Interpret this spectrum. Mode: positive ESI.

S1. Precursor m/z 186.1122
**top (over 60%)** 151.0387; 57.0701 [C4H9+]; 102.0912 [C5H12NO+ (C4H4O2 lost)]; 102.0548 [C4H8NO2+ (C5H8O lost)]
**high (25 to 60%)** 56.9650; 123.0438 [C7H7O2+ (C2H9NO lost)]; 97.9912; 116.0017; 85.0283 [C4H5O2+]
**mid (5 to 25%)** 81.0698 [C6H9+]; 121.1010; 85.0647 [C5H9O+]; 152.0421; 167.1064
ID: C9H16NO3+; most likely C9H15NO3 as [M+H]+. No structure assigned. This scan alone may not settle the call. Confidence 0.89. It comes off at 40 s.

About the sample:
Organism or sample type: Alternaria
Acquired on: Q Exactive
Study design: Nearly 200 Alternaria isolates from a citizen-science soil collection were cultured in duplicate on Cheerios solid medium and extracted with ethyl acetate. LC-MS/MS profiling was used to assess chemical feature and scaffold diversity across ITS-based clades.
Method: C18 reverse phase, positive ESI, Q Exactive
Material: fungal culture extract
Extract: ethyl acetate
Time: 3 weeks
Dataset: Chemical and Genetic Fungal Diversity
